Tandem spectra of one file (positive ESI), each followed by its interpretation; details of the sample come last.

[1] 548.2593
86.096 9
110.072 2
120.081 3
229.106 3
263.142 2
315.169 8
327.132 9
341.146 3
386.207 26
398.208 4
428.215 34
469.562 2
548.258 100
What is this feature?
Likely formula C25H39N3O9 ([M+Na]+, ion C25H39N3NaO9+). Retention time: 2.9 min.
Peak assignments: 548.258: precursor; 428.215: C21H31N3NaO5+; 398.208: C22H28N3O4+; 341.146: C17H22N2NaO4+; 327.132: C16H20N2NaO4+; 229.106: C11H17O5+; 120.081: C8H10N+; 110.072: C5H8N3+; 86.096: C5H12N+

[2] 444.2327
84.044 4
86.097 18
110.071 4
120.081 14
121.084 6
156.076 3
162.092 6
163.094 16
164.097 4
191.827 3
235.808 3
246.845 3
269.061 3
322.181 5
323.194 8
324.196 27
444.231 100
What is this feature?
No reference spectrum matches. Formula: undetermined. By mass alone: 156.076 C6H10N3O2+, 120.081 C8H10N+, 86.097 C5H12N+, 84.044 C4H6NO+. Possible markers: 120.081 (phenylalanine immonium), 86.097 (leucine or isoleucine immonium). Retention time: 2.9 min.

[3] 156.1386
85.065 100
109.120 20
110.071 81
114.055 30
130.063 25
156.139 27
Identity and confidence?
Composition C9H18NO+; not identified further. Retention time: 2.9 min.

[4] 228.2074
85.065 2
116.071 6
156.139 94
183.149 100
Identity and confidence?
Best ion formula, uncertain: C12H26N3O+. Retention time: 2.9 min.
Peak assignments: 183.149: C10H19N2O+; 156.139: C9H18NO+

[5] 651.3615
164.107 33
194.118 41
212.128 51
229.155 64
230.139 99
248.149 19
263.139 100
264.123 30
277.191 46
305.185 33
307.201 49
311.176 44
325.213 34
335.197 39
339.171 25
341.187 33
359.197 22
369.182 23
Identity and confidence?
Best ion formula, uncertain: C32H51N4O10+. A better scan would help confirm this. Retention time: 2.9 min.
Peak assignments: 369.182: C21H25N2O4+; 359.197: C20H27N2O4+; 341.187: C20H25N2O3+; 339.171: C20H23N2O3+; 335.197: C18H27N2O4+; 325.213: C17H29N2O4+; 311.176: C19H23N2O2+; 307.201: C17H27N2O3+; 305.185: C17H25N2O3+; 277.191: C16H25N2O2+; 264.123: C14H18NO4+; 263.139: C14H19N2O3+; 248.149: C11H22NO5+; 230.139: C11H20NO4+; 229.155: C11H21N2O3+; 212.128: C11H18NO3+; 194.118: C11H16NO2+; 164.107: C10H14NO+

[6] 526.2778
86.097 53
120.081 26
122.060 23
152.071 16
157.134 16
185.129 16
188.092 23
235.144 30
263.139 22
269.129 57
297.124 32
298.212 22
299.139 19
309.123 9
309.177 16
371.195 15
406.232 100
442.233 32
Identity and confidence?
Likely formula C25H39N3O9 ([M+H]+, ion C25H40N3O9+). This ion alone may not settle the call. Retention time: 2.9 min.
Peak assignments: 442.233: C24H32N3O5+; 406.232: C21H32N3O5+; 371.195: C18H29NO7+•; 298.212: C15H28N3O3+; 269.129: C16H17N2O2+; 263.139: C14H19N2O3+; 235.144: C13H19N2O2+; 188.092: C8H14NO4+; 185.129: C9H17N2O2+; 157.134: C8H17N2O+; 152.071: C8H10NO2+; 122.060: C7H8NO+; 120.081: C8H10N+; 86.097: C5H12N+

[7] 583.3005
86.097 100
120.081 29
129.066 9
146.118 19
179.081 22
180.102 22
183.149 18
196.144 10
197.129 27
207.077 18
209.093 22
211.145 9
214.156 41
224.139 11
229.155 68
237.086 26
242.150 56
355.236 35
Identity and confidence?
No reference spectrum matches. Formula: undetermined. By mass alone: 129.066 C5H9N2O2+, 120.081 C8H10N+, 86.097 C5H12N+. Possible markers: 120.081 (phenylalanine immonium), 86.097 (leucine or isoleucine immonium). Retention time: 2.9 min.

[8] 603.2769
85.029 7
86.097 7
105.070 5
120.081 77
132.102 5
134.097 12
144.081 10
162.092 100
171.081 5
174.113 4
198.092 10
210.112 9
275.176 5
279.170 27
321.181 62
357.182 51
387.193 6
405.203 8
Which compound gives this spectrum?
Best ion formula, uncertain: C27H43N2O13+. Retention time: 2.9 min.
Peak assignments: 405.203: C21H29N2O6+; 321.181: C17H25N2O4+; 279.170: C15H23N2O3+; 275.176: C16H23N2O2+; 210.112: C11H16NO3+; 198.092: C13H12NO+; 174.113: C8H16NO3+; 171.081: C12H11O+; 162.092: C10H12NO+; 144.081: C10H10N+; 134.097: C9H12N+; 132.102: C6H14NO2+; 120.081: C8H10N+; 105.070: C8H9+; 86.097: C5H12N+; 85.029: C4H5O2+

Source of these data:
Organism or sample type: Zea mays, Bacillus subtilis
MS platform: Q-Exactive
Preparation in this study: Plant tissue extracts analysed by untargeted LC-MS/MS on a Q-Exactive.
This injection: material: seed; time: time point T3
Study: Corn Time Laps II
MassIVE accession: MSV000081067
